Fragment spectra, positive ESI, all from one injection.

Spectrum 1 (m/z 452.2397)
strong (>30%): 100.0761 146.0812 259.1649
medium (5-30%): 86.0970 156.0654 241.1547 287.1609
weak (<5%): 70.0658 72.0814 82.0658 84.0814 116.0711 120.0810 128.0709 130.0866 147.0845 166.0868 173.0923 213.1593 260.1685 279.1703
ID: Ion C22H34N3O7+, likely [M+H]+ of C22H33N3O7; structure open. Likely class: Carboxylic acids and derivatives. Estimated probability 0.90. Retention time: 179 s.
Peak assignments: m/z 70.0658 C4H8N+; m/z 86.0970 C5H12N+; m/z 100.0761 C5H10NO+; m/z 120.0810 C8H10N+; m/z 146.0812 C6H12NO3+; m/z 156.0654 C7H10NO3+; m/z 241.1547 C12H21N2O3+; m/z 259.1649 C12H23N2O4+; m/z 287.1609 C13H23N2O5+

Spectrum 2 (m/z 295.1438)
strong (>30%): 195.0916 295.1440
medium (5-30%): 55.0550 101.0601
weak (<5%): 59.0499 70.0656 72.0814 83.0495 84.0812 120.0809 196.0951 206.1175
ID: [M+H]+ of C18H18N2O2; best candidate, uncertain: 5-(2-phenylbenzimidazol-1-yl)pentanoic acid, O=C(O)CCCCn1c(-c2ccccc2)nc2ccccc21. Estimated probability 0.62. Retention time: 179 s.
Peak assignments: m/z 55.0550 C4H7+; m/z 83.0495 C5H7O+; m/z 84.0812 C5H10N+; m/z 101.0601 C5H9O2+; m/z 195.0916 C13H11N2+; m/z 295.1440 C18H19N2O2+ (precursor)
Candidates for C18H18N2O2 [M+H]+, with the chance of each: 5-(2-phenylbenzimidazol-1-yl)pentanoic acid, O=C(O)CCCCn1c(-c2ccccc2)nc2ccccc21 (0.62); 5-(acridin-9-ylamino)pentanoic acid, O=C(O)CCCCNc1c2ccccc2nc2ccccc12 (0.03); other (0.35)

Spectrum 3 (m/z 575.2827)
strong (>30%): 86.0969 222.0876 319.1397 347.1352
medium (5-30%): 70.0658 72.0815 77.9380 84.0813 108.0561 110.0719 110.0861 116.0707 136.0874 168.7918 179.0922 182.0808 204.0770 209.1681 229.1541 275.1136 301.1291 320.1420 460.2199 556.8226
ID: Fragments with one fitting formula: 116.0707 C5H10NO2+, 86.0969 C5H12N+, 84.0813 C5H10N+, 72.0815 C4H10N+, 70.0658 C4H8N+. Possible markers: 86.0969 (leucine or isoleucine immonium), 70.0658 (proline immonium). Retention time: 179 s.

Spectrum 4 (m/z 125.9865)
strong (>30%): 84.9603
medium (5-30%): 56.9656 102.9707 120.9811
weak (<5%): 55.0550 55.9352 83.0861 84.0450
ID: Likely calcium adduct ion: CaC3H4NO2+. Estimated probability 0.65. Retention time: 180 s.

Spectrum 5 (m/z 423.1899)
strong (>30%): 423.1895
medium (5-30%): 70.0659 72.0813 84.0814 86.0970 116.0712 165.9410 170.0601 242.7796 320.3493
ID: Ion C22H28N2NaO5+, likely [M+Na]+ of C22H28N2O5; structure open. Another ion of the same compound would help confirm this. Estimated probability 0.74. Retention time: 180 s.
Peak assignments: m/z 70.0659 C4H8N+; m/z 72.0813 C4H10N+; m/z 84.0814 C5H10N+; m/z 86.0970 C5H12N+; m/z 116.0712 C5H10NO2+; m/z 170.0601 C11H8NO+; m/z 423.1895 C22H28N2NaO5+ (precursor)

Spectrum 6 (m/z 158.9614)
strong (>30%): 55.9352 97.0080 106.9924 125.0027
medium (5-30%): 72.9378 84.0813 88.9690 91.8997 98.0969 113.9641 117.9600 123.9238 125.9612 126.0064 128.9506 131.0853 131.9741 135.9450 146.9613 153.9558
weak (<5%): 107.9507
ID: Reads as inorganic or metal-containing ion. Estimated probability 0.80. Retention time: 181 s.

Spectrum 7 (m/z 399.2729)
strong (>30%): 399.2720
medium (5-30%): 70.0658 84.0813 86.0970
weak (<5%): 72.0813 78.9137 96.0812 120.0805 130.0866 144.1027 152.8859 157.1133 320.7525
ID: Fragments with one fitting formula: 144.1027 C7H14NO2+, 130.0866 C6H12NO2+, 120.0805 C8H10N+, 96.0812 C6H10N+, 86.0970 C5H12N+, 84.0813 C5H10N+, 72.0813 C4H10N+, 70.0658 C4H8N+. Possible markers: 120.0805 (phenylalanine immonium), 86.0970 (leucine or isoleucine immonium), 84.0813 (lysine or pipecolate immonium). Retention time: 181 s.

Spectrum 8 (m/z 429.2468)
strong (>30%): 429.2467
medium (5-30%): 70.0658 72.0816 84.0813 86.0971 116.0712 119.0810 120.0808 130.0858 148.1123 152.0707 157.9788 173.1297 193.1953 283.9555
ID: Fragments with one fitting formula: 152.0707 C8H10NO2+, 148.1123 C10H14N+, 120.0808 C8H10N+, 116.0712 C5H10NO2+, 86.0971 C5H12N+, 84.0813 C5H10N+, 72.0816 C4H10N+, 70.0658 C4H8N+. Possible markers: 120.0808 (phenylalanine immonium), 86.0971 (leucine or isoleucine immonium), 84.0813 (lysine or pipecolate immonium). Retention time: 181 s.

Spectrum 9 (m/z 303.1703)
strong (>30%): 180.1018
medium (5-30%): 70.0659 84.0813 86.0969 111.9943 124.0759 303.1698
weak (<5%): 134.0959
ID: Best ion formula, uncertain: C17H23N2O3+. Estimated probability 0.53. Retention time: 182 s.
Peak assignments: m/z 70.0659 C4H8N+; m/z 84.0813 C5H10N+; m/z 86.0969 C5H12N+; m/z 124.0759 C7H10NO+; m/z 134.0959 C9H12N+; m/z 180.1018 C10H14NO2+; m/z 303.1698 C17H23N2O3+ (precursor)

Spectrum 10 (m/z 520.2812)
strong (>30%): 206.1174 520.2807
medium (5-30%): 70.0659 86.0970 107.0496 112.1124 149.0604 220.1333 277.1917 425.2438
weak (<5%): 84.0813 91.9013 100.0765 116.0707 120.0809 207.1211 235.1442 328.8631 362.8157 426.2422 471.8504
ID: Ion C22H42N5O7S+, likely [M+H]+ of C22H41N5O7S; structure open. This scan alone may not settle the call. Estimated probability 0.83. Retention time: 182 s.
Peak assignments: m/z 70.0659 C4H8N+; m/z 86.0970 C5H12N+; m/z 107.0496 C7H7O+; m/z 112.1124 C7H14N+; m/z 116.0707 C5H10NO2+; m/z 149.0604 C9H9O2+; m/z 206.1174 C12H16NO2+; m/z 220.1333 C13H18NO2+; m/z 277.1917 C16H25N2O2+; m/z 425.2438 C17H37N4O6S+; m/z 520.2807 C22H42N5O7S+ (precursor)

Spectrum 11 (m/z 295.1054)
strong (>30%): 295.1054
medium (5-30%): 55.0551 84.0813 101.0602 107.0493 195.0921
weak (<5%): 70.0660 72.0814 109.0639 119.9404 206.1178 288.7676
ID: Ion C15H16N2NaO3+, likely [M+Na]+ of C15H16N2O3; structure open. Another ion of the same compound would help confirm this. Estimated probability 0.84. Retention time: 183 s.
Peak assignments: m/z 55.0551 C4H7+; m/z 70.0660 C4H8N+; m/z 72.0814 C4H10N+; m/z 84.0813 C5H10N+; m/z 101.0602 C5H9O2+; m/z 107.0493 C7H7O+; m/z 195.0921 C13H11N2+; m/z 295.1054 C15H16N2NaO3+ (precursor)

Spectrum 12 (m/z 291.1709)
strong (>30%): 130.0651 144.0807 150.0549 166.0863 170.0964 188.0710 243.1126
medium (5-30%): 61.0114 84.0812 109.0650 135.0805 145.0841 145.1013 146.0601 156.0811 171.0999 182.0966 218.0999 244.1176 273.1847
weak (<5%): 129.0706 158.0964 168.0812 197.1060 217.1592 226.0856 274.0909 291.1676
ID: Best ion formula, uncertain: C19H24NaO+. Another ion of the same compound would help confirm this. Some main peaks are unassigned, so the spectrum may be mixed. Retention time: 183 s.

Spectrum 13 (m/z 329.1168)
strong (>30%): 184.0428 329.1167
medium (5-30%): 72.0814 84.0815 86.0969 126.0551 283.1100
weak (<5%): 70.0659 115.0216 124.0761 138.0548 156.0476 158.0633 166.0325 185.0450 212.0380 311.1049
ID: Best ion formula, uncertain: C14H21N2O5S+. Estimated probability 0.62. Retention time: 183 s.
Peak assignments: m/z 72.0814 C4H10N+; m/z 84.0815 C5H10N+; m/z 86.0969 C5H12N+; m/z 126.0551 C6H8NO2+; m/z 156.0476 C7H10NOS+; m/z 184.0428 C8H10NO2S+; m/z 329.1167 C14H21N2O5S+ (precursor)

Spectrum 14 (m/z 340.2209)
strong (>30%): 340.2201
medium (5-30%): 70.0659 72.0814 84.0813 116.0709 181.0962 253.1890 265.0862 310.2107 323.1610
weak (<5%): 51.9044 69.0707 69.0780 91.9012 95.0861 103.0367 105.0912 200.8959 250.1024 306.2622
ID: Ion C15H31N3NaO4+, likely [M+Na]+ of C15H31N3O4; structure open. Another ion of the same compound would help confirm this. Estimated probability 0.77. Retention time: 184 s.
Peak assignments: m/z 69.0707 C5H9+; m/z 70.0659 C4H8N+; m/z 72.0814 C4H10N+; m/z 84.0813 C5H10N+; m/z 95.0861 C7H11+; m/z 105.0912 C5H13O2+; m/z 116.0709 C5H10NO2+; m/z 253.1890 C12H26N2NaO2+; m/z 310.2107 C14H29N3NaO3+; m/z 340.2201 C15H31N3NaO4+ (precursor)

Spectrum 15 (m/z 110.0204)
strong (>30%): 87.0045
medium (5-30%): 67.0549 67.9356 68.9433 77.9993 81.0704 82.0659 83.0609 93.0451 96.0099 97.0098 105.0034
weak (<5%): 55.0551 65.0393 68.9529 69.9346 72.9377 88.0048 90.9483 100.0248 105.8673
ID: Likely magnesium adduct ion: MgC2H4N3O+. This scan alone may not settle the call. Estimated probability 0.90. Retention time: 185 s.

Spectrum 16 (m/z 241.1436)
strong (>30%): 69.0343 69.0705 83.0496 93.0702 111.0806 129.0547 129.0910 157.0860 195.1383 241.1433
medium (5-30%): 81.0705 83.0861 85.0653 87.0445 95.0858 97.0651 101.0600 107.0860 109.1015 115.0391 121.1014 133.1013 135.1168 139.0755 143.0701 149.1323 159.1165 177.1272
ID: Mass differences fit CH2O2 to 195.1383, CH2O2 + H2O to 177.1272, C5H8O4 to 109.1015, C6H10O4 to 95.0858. Fragments with one fitting formula: 157.0860 C8H13O3+, 149.1323 C11H17+, 135.1168 C10H15+, 133.1013 C10H13+, 129.0547 C6H9O3+, 121.1014 C9H13+, 115.0391 C5H7O3+, 111.0806 C7H11O+, 109.1015 C8H13+, 107.0860 C8H11+, 101.0600 C5H9O2+, 97.0651 C6H9O+, 95.0858 C7H11+, 93.0702 C7H9+, 87.0445 C4H7O2+, 85.0653 C5H9O+, 83.0861 C6H11+, 83.0496 C5H7O+, 81.0705 C6H9+, 69.0705 C5H9+, 69.0343 C4H5O+. Retention time: 185 s.

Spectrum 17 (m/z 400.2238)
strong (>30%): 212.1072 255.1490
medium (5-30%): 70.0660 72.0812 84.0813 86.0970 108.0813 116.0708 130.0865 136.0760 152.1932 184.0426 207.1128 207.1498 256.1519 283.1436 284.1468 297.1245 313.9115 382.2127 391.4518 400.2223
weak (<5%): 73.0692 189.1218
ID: Tentative formulas, best first: C22H30N3O4+, score 0.35. Fragments with one fitting formula: 136.0760 C8H10NO+, 130.0865 C6H12NO2+, 116.0708 C5H10NO2+, 108.0813 C7H10N+, 86.0970 C5H12N+, 84.0813 C5H10N+, 72.0812 C4H10N+, 70.0660 C4H8N+. Retention time: 187 s.

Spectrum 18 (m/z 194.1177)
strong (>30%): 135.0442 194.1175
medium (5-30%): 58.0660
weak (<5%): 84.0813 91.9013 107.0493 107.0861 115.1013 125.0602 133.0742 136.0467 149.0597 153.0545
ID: [M]+ of C11H16NO2; best candidate, uncertain: (4-carboxyphenyl)methyl-trimethylazanium, C[N+](C)(C)Cc1ccc(C(=O)O)cc1. Estimated probability 0.56. Retention time: 187 s.
Peak assignments: m/z 58.0660 C3H8N+; m/z 107.0493 C7H7O+; m/z 125.0602 C7H9O2+; m/z 135.0442 C8H7O2+; m/z 149.0597 C9H9O2+; m/z 194.1175 C11H16NO2+ (precursor)
Candidates for C11H16NO2 [M]+, with the chance of each: (4-carboxyphenyl)methyl-trimethylazanium, C[N+](C)(C)Cc1ccc(C(=O)O)cc1 (0.56); (3-carboxyphenyl)methyl-trimethylazanium, C[N+](C)(C)Cc1cccc(C(=O)O)c1 (0.06); other (0.38)

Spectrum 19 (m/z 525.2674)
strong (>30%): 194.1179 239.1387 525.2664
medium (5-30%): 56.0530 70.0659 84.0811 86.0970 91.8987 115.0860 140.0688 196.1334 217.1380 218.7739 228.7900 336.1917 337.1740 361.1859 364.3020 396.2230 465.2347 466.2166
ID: Fragments with one fitting formula: 86.0970 C5H12N+, 84.0811 C5H10N+, 70.0659 C4H8N+. Possible markers: 86.0970 (leucine or isoleucine immonium), 70.0659 (proline immonium). Retention time: 187 s.

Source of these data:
Source: Rattus norvegicus
MS platform: Q Exactive
Preparation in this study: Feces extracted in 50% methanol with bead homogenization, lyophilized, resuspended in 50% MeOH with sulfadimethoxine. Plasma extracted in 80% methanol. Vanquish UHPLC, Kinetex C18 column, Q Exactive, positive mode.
This injection: strain: Sprague Dawley; time: time point 1; method: C18 reverse phase, positive mode, Q Exactive; treatment: control diet; latitude and longitude as deposited: 42.06 N, 87.67 W; material: feces; extract: methanol-water methanol-water (1:1)
Dataset: ONR Primary - Stool and Plasma
